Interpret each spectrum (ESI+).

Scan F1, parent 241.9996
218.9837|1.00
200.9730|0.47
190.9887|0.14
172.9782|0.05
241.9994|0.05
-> Reads as inorganic or metal-containing ion. (p = 0.80). Eluted at 33 s.

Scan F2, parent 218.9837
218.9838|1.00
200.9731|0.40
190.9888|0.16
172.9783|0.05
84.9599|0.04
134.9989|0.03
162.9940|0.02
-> Reads as inorganic or metal-containing ion. A better scan would help confirm this. (p = 0.78). Eluted at 34 s.

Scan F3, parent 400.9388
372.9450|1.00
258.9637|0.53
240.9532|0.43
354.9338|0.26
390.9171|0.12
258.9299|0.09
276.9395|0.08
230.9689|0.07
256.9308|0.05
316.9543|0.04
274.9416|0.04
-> Reads as inorganic or metal-containing ion. (p = 0.80). Eluted at 34 s.

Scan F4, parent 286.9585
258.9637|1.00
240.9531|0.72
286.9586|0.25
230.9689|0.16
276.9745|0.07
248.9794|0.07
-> Reads as inorganic or metal-containing ion. (p = 0.80). Eluted at 35 s.

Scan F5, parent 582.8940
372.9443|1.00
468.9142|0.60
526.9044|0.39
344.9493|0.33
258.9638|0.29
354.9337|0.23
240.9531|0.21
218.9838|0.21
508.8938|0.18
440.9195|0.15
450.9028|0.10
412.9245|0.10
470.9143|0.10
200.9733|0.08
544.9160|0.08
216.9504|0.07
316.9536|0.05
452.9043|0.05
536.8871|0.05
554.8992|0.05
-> Reads as inorganic or metal-containing ion. (p = 0.80). Eluted at 35 s.

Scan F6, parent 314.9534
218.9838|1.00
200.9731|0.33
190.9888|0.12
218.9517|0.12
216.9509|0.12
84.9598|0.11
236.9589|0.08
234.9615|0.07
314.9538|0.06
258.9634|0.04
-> Reads as inorganic or metal-containing ion. (p = 0.80). Eluted at 35 s.

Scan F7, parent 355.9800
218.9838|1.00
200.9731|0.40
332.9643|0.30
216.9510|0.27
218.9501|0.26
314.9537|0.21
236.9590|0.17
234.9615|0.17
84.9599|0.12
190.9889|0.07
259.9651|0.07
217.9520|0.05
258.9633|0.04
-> Reads as inorganic or metal-containing ion. (p = 0.80). Eluted at 36 s.

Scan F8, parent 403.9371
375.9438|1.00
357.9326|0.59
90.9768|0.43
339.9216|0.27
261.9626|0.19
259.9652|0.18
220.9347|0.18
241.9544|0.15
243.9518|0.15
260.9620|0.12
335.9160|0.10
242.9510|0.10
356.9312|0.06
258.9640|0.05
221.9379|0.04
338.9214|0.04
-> Reads as inorganic or metal-containing ion. (p = 0.80). Eluted at 36 s.

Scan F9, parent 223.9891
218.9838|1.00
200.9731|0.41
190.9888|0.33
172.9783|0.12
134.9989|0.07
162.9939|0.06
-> Reads as metal adduct ion. (p = 0.58). Eluted at 36 s.

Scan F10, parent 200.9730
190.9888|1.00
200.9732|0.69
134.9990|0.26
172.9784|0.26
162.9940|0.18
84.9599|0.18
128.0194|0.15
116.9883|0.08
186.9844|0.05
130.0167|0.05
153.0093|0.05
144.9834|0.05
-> Likely calcium adduct ion: CaC8H3NO3+. (p = 0.93). Eluted at 36 s.

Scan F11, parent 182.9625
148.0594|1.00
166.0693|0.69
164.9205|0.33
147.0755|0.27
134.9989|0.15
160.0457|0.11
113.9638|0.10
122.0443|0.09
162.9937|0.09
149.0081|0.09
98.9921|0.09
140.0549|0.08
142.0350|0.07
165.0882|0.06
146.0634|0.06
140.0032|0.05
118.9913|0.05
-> Reads as inorganic or metal-containing ion. A better scan would help confirm this. (p = 0.74). Eluted at 37 s.

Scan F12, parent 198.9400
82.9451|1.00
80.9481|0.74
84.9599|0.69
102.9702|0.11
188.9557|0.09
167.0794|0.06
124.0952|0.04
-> Reads as inorganic or metal-containing ion. (p = 0.80). Eluted at 37 s.

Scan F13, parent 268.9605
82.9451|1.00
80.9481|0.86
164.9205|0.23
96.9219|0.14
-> Reads as inorganic or metal-containing ion. (p = 0.80). Eluted at 37 s.

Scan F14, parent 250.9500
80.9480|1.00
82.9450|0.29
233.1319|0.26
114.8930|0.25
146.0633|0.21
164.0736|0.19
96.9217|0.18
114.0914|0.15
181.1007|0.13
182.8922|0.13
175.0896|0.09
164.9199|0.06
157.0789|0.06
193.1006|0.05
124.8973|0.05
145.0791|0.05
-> Reads as inorganic or metal-containing ion. (p = 0.80). Eluted at 37 s.

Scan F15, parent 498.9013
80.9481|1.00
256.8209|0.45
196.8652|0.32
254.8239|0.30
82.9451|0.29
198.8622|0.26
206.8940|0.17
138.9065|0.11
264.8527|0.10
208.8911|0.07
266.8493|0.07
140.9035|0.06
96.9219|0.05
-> Reads as inorganic or metal-containing ion. (p = 0.80). Eluted at 38 s.

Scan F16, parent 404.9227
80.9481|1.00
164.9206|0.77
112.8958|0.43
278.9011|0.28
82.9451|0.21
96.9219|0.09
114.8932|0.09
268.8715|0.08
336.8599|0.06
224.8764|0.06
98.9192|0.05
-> Reads as inorganic or metal-containing ion. (p = 0.80). Eluted at 38 s.

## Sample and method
Source given for the study: Ocean Environmental Samples
Acquired on: Q Exactive
Method: Q Exactive
Data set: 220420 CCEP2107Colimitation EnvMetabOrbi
Keywords: Ocean
